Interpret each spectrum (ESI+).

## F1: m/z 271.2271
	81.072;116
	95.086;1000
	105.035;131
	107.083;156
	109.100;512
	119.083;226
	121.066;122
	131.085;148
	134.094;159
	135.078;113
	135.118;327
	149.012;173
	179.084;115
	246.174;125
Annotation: Tentative composition C16H31O3+. Some main peaks are unassigned, so the spectrum may be mixed. Retention 6.3 min.

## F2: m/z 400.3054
	84.043;507 <C4H6NO+>
	95.086;113 <C7H11+>
	102.054;381 <C4H8NO2+>
	130.049;1000 <C5H8NO3+>
	131.053;79
	147.097;96
	148.060;604 <C5H10NO4+>
	171.982;80
	242.250;83
	243.949;79
	296.298;128
	343.225;117
	380.336;81
	400.309;115 <precursor>
Annotation: Ion C22H42NO5+, likely [M+H]+ of C22H41NO5; structure open. Likely class: Carboxylic acids and derivatives. Estimated probability 0.85. Retention 7.4 min.
Chance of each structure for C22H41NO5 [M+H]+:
2-(heptadecanoylamino)pentanedioic acid, CCCCCCCCCCCCCCCCC(=O)NC(CCC(=O)O)C(=O)O (in silico), p=8%
none of these, p=92%

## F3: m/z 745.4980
	137.131;51
	195.003;1000 <C3H9NaO6P+>
	196.005;93
	551.501;161
	552.504;100
	574.481;71
	745.494;106 <precursor>
Annotation: Tentative composition C38H75NaO10P+. Retention 8.3 min.

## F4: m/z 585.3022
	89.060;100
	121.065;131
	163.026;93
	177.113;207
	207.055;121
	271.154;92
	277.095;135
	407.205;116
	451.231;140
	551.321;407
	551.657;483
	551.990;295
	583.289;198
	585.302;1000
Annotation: By mass alone: 121.065 C8H9O+, 89.060 C4H9O2+. Retention 6.8 min.

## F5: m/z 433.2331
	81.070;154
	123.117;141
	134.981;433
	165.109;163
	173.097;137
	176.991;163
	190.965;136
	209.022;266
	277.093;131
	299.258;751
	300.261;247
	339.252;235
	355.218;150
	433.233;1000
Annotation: By mass alone: 123.117 C9H15+, 81.070 C6H9+. Retention 6.8 min.

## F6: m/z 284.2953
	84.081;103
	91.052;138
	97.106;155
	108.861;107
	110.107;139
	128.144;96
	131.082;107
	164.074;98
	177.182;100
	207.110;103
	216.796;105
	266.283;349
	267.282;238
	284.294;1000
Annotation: Composition C18H38NO+; not identified further. Retention 9.3 min.

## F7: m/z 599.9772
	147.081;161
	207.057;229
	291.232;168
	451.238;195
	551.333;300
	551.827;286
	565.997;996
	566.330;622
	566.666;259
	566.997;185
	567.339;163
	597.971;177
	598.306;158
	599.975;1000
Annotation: Unassigned. Retention 6.8 min.

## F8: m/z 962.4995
	147.065;304 <C6H11O4+>
	148.065;434
	203.181;372
	240.128;317
	331.098;307 <C21H15O4+>
	344.149;340 <C19H22NO5+>
	423.362;298 <C30H47O+>
	442.375;324
	456.265;311
	507.136;1000
	523.116;369
	541.110;489
	644.000;291
	645.295;324 <C27H49O17+>
Annotation: Tentative composition C46H76NO20+. A better scan would help confirm this. Estimated probability 0.85. Retention 5.4 min.

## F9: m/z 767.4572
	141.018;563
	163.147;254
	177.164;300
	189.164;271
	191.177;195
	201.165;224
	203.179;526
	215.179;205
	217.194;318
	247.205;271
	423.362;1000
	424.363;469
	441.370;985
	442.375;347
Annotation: By mass alone: 163.147 C12H19+. Retention 5.5 min.

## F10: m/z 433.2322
	95.085;58 <C7H11+>
	134.982;199 <CH5NaO4P+>
	137.133;87 <C10H17+>
	209.019;210 <C4H11NaO6P+>
	214.822;59
	236.881;54
	238.831;54
	299.259;433 <C18H35O3+>
	300.260;200
	339.248;153
	401.200;62
	415.219;87 <C19H37NaO6P+>
	431.258;68
	433.233;1000 <precursor>
Annotation: Ion C19H39NaO7P+, likely [M+Na]+ of C19H39O7P; structure open. Another ion of the same compound would help confirm this. Estimated probability 0.71. Retention 6.7 min.

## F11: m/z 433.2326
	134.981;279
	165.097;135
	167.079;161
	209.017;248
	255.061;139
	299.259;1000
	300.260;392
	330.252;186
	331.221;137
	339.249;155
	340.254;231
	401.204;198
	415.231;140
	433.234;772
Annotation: Tentative composition C19H39NaO7P+. Another ion of the same compound would help confirm this. Retention 6.8 min.

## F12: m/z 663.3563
	156.036;5
	216.145;6
	219.051;9
	228.056;13
	259.136;7
	293.051;6 <C10H13O10+>
	340.165;50
	340.669;24
	341.167;8
	347.097;6 <C14H19O10+>
	455.104;10
	501.305;13
	502.307;6
	663.356;1000 <precursor>
Annotation: Tentative composition C30H56NaO14+. Retention 6.1 min.

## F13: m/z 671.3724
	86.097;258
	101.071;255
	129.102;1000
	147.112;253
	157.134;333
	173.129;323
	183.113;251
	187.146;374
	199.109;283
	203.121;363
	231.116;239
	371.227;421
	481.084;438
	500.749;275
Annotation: By mass alone: 157.134 C8H17N2O+, 147.112 C6H15N2O2+, 101.071 C4H9N2O+, 86.097 C5H12N+. Retention 5.3 min.

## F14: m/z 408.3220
	110.071;1000 <C5H8N3+>
	136.071;93 <C3H10N3O3+>
	155.084;129
	156.077;954 <C6H10N3O2+>
	187.024;93
	232.937;105
	252.925;94
	317.199;109
	319.046;93
	362.318;98 <C22H40N3O+>
	391.184;118
	405.193;93
	406.274;99
	408.322;274 <precursor>
Annotation: Ion C23H42N3O3+, likely [M+H]+ of C23H41N3O3; structure open. Likely class: Carboxylic acids and derivatives. Estimated probability 0.85. Retention 6.4 min.
Chance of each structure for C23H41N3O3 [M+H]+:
2-(heptadecanoylamino)-3-(1H-imidazol-5-yl)propanoic acid, CCCCCCCCCCCCCCCCC(=O)NC(Cc1cnc[nH]1)C(=O)O (in silico), p=8%
CCCCCCCCCCCCCCCCC(=O)NC(Cc1ncc[nH]1)C(=O)O, p=5%
none of these, p=87%

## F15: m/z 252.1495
	103.054;43 <C8H7+>
	108.069;49
	120.044;45
	122.082;55
	123.092;366 <C7H11N2+>
	130.065;1000 <C9H8N+>
	131.069;154
	135.092;47 <C8H11N2+>
	248.936;40
Annotation: Ion C16H18N3+, likely [M+H]+ of C16H17N3; structure open. A better scan would help confirm this. Estimated probability 0.78. Retention 4.9 min.

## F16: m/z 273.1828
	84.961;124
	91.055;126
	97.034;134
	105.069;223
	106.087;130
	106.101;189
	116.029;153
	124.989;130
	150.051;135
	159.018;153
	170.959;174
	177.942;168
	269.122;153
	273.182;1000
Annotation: Composition C16H26NaO2+; not identified further. Another ion of the same compound would help confirm this. Some main peaks are unassigned, so the spectrum may be mixed. Retention 5.6 min.

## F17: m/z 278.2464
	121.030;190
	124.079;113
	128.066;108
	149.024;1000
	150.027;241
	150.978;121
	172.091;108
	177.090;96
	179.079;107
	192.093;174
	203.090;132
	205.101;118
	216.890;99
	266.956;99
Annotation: Tentative composition C16H33NNaO+. Another ion of the same compound would help confirm this. Some main peaks are unassigned, so the spectrum may be mixed. Retention 7.8 min.

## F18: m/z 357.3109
	84.081;256 <C5H10N+>
	95.086;106 <C7H11+>
	97.075;146 <C5H9N2+>
	115.086;1000 <C5H11N2O+>
	116.070;576 <C5H10NO2+>
	117.072;100
	123.114;104
	130.086;143 <C6H12NO2+>
	133.096;115 <C5H13N2O2+>
	242.244;122
	294.283;94
	321.288;263 <C20H37N2O+>
	337.206;82
	340.282;315
Annotation: Tentatively 2,5-diaminopentanoic acid pentadecanoic acid, CCCCCCCCCCCCCCC(=O)NC(CCCN)C(=O)O or a related isomer (C20H40N2O3, [M+H]+). Estimated probability 0.58. Retention 5.8 min.

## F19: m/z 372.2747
	71.089;46
	81.068;55
	84.044;341 <C4H6NO+>
	85.047;80
	95.085;363 <C7H11+>
	102.055;419 <C4H8NO2+>
	102.072;92
	103.055;81 <C8H7+>
	108.095;44
	123.116;80 <C9H15+>
	130.049;1000 <C5H8NO3+>
	131.055;110
	133.099;56
	148.062;536
Annotation: Composition C20H38NO5+; not identified further. A better scan would help confirm this. Estimated probability 0.98. Retention 6.8 min.

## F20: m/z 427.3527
	55.059;76
	112.075;1000 <C6H10NO+>
	116.071;141 <C5H10NO2+>
	129.102;113 <C6H13N2O+>
	158.968;97
	175.107;863 <C7H15N2O3+>
	292.678;94
	301.116;86
	311.290;93
	324.323;121
	325.327;97
	337.203;86
	339.214;82
	367.329;92
Annotation: Ion C24H47N2O4+, likely [M+H]+ of C24H46N2O4; structure open. Estimated probability 0.81. Retention 7.3 min.
Chance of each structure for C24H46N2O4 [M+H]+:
6-(dodecanoylamino)-2-(hexanoylamino)hexanoic acid, CCCCCCCCCCCC(=O)NCCCCC(NC(=O)CCCCC)C(=O)O, p=20%
2-acetamido-6-(hexadecanoylamino)hexanoic acid, CCCCCCCCCCCCCCCC(=O)NCCCCC(NC(C)=O)C(=O)O, p=15%
none of these, p=65%

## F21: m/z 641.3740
	95.085;135 <C7H11+>
	109.100;94 <C8H13+>
	111.117;100 <C8H15+>
	123.118;102
	125.133;90 <C9H17+>
	137.132;87 <C10H17+>
	145.049;69 <C6H9O4+>
	151.149;78 <C11H19+>
	207.211;149 <C15H27+>
	225.221;137 <C15H29O+>
	243.232;93 <C15H31O2+>
	299.258;1000 <C18H35O3+>
	300.261;208
	317.269;214 <C18H37O4+>
Annotation: Tentative composition C30H57O14+. Retention 6.1 min.

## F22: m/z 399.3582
	84.081;819 <C5H10N+>
	109.099;119
	129.104;114
	130.086;1000 <C6H12NO2+>
	147.114;334
	172.130;111
	244.999;96
	293.057;99
	296.295;615 <C19H38NO+>
	297.299;92
	336.322;99
	379.308;113
	397.320;94
	399.361;189 <precursor>
Annotation: Ion C23H47N2O3+, likely [M+H]+ of C23H46N2O3; structure open. Estimated probability 0.83. Retention 6.6 min.

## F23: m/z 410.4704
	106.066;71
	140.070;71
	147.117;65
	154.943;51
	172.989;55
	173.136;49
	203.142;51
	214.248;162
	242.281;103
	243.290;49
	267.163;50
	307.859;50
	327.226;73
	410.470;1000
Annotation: Tentative composition C28H60N+. A better scan would help confirm this. Retention 8.9 min.

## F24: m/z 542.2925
	84.045;104 <C4H6NO+>
	126.052;118 <C4H9NNaO2+>
	144.064;232
	145.071;108
	157.010;293 <C4H6NaO5+>
	359.243;106 <C19H35O6+>
	359.861;102
	390.258;106
	408.270;800 <C21H39NNaO5+>
	409.279;254 <C20H41O8+>
	410.284;179
	415.232;101 <C21H35O8+>
	426.283;195
	542.294;1000 <precursor>
Annotation: Ion C25H45NNaO10+, likely [M+Na]+ of C25H45NO10; structure open. Another ion of the same compound would help confirm this. Estimated probability 0.84. Retention 6.0 min.

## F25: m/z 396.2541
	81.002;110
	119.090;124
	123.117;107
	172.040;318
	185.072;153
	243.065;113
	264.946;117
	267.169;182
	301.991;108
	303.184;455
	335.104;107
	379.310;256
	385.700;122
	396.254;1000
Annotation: Tentative composition C25H34NO3+. Retention 7.7 min.

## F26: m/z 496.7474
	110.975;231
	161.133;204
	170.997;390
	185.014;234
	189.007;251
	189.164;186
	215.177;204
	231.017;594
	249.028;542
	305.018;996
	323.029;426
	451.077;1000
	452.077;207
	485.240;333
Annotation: By mass alone: 161.133 C12H17+. Retention 5.4 min.

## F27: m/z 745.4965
	95.085;60 <C7H11+>
	109.098;64
	123.117;52 <C9H15+>
	124.081;64
	131.088;67
	175.119;56
	186.127;50
	195.004;1000 <C3H9NaO6P+>
	197.009;55
	409.262;49
	551.500;203
	552.504;67
	583.380;53
	745.500;173 <precursor>
Annotation: Tentative composition C38H75NaO10P+. Retention 9.3 min.

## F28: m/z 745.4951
	123.113;51
	125.136;42
	176.992;74 <C3H7NaO5P+>
	195.003;1000 <C3H9NaO6P+>
	195.780;42
	196.004;66
	389.242;47 <C18H39NaO5P+>
	475.244;52 <C21H41NaO8P+>
	551.500;212
	552.507;48
	573.481;45
	584.400;50
	743.562;104
	745.495;143 <precursor>
Annotation: Tentative composition C38H75NaO10P+. A better scan would help confirm this. Estimated probability 0.65. Retention 9.1 min.

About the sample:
Organisms in the study include: Staphylococcus aureus, Staphylococcus haemolyticus, Acinetobacter pittii, Pantoea conspicua
Mass spectrometer: maXis
Material: bacterial isolate extract
Method: C18 reversed phase, positive mode, maXis Impact
Extract: 50% methanol
Title: Metabolome vs Metagenome Project
